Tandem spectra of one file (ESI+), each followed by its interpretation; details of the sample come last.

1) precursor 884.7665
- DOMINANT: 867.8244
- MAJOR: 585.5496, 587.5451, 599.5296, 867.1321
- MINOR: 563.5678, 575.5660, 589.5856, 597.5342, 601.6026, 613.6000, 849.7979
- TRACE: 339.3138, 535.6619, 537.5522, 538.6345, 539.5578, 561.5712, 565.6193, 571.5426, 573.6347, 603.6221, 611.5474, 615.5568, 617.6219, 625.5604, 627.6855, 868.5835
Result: Best ion formula, uncertain: C56H102NO6+. Much of the strong signal is not assigned to this ion. Eluted at 27.3 min.

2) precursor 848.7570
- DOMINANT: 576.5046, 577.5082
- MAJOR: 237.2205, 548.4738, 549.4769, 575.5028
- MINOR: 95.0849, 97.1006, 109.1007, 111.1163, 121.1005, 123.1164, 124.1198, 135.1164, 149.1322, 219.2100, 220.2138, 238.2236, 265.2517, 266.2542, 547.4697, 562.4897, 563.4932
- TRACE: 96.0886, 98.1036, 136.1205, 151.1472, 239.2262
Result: Best ion formula, uncertain: C53H100NO6+. What was isolated is the M+2 isotope of that ion. Eluted at 27.4 min.

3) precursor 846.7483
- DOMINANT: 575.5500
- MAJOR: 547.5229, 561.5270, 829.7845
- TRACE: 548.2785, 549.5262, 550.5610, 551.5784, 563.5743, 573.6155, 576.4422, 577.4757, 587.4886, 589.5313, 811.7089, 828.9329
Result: Ion formula C53H100NO6+; adduct and structure open. This scan alone may not settle the call. Eluted at 27.3 min.

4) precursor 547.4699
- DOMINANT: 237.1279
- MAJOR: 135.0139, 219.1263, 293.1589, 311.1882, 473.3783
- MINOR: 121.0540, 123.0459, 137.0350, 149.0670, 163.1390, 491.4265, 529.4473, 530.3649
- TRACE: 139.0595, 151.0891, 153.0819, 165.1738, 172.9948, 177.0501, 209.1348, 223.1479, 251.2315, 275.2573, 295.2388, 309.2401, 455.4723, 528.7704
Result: Ion formula C35H63O4+; adduct and structure open. This scan alone may not settle the call. Eluted at 27.4 min.

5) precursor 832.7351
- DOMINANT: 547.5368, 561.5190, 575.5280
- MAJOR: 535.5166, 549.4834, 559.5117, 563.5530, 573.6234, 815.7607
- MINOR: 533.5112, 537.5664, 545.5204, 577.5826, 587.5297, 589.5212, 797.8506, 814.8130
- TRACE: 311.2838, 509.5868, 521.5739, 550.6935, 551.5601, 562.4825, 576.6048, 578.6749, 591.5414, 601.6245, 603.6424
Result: Best ion formula, uncertain: C52H98NO6+. Eluted at 27.3 min.

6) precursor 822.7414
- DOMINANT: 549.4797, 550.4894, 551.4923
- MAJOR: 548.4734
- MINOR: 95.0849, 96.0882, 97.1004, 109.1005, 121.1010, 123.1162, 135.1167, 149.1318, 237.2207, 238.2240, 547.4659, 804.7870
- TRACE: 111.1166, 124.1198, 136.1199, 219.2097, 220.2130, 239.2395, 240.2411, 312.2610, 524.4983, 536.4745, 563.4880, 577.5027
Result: By mass alone: 135.1167 C10H15+, 123.1162 C9H15+, 121.1010 C9H13+, 109.1005 C8H13+, 97.1004 C7H13+, 95.0849 C7H11+. Eluted at 27.4 min.

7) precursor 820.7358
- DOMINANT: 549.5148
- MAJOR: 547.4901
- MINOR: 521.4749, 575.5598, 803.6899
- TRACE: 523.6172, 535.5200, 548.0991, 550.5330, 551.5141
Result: Best ion formula, uncertain: C51H98NO6+. This scan alone may not settle the call. Eluted at 27.5 min.

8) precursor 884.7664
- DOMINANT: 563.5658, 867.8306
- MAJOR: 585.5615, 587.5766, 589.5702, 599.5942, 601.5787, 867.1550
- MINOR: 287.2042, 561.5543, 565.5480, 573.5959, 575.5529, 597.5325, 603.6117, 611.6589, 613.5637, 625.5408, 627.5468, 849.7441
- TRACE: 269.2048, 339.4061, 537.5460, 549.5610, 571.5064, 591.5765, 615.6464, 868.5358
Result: Best ion formula, uncertain: C56H102NO6+. Eluted at 27.5 min.

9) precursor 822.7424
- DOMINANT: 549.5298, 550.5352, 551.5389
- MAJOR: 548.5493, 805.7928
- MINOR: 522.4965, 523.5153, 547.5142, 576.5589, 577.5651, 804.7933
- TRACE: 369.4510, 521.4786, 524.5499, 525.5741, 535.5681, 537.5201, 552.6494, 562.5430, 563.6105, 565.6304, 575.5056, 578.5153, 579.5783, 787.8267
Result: Best ion formula, uncertain: C51H98NO6+. What was isolated is the M+2 isotope of that ion. Eluted at 27.5 min.

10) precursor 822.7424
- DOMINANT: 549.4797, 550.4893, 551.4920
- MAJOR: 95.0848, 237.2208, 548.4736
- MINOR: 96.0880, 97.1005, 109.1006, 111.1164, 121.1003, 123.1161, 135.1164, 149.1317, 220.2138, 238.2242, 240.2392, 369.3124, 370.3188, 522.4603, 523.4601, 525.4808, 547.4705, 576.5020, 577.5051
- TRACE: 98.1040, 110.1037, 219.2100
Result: Best ion formula, uncertain: C51H98NO6+. What was isolated is the M+2 isotope of that ion. Eluted at 27.5 min.

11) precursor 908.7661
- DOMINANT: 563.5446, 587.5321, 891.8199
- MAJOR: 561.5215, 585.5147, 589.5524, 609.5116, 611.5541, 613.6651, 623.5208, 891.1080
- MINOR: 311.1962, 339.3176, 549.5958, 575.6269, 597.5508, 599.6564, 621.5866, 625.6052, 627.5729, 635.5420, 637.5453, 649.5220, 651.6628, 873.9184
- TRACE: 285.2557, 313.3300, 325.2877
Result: Best ion formula, uncertain: C58H102NO6+. Eluted at 27.3 min.

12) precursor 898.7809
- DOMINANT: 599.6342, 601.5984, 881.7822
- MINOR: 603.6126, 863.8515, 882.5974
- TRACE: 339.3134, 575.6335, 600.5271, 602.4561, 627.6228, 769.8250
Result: Best ion formula, uncertain: C57H104NO6+. Confidence 0.74. Eluted at 27.5 min.
Annotated peaks: 881.7822: C57H103NO5+•

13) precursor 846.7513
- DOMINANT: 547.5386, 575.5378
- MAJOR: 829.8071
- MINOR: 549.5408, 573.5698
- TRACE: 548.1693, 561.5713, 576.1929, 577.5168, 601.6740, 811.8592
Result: Best ion formula, uncertain: C53H100NO6+. Eluted at 27.5 min.
Annotated peaks: 575.5378: C38H71O3+

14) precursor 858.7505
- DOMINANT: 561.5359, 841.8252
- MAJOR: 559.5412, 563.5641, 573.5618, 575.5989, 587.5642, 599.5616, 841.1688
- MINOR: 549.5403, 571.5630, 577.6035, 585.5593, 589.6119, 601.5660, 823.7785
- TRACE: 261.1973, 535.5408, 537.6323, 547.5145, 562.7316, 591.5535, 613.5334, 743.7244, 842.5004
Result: Best ion formula, uncertain: C54H100NO6+. Eluted at 27.3 min.

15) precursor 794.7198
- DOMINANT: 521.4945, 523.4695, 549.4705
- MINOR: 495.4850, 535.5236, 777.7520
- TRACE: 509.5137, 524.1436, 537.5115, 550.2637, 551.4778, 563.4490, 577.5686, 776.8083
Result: Ion formula C49H96NO6+; adduct and structure open. Eluted at 27.5 min.

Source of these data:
Source given for the study: soil microbial community
Mass spectrometer: LTQ Orbitrap Velos Pro
Treatment: rewetting with water to 19% gravimetric water
Time: 20 min after wet-up
Material: arid grassland soil
Method: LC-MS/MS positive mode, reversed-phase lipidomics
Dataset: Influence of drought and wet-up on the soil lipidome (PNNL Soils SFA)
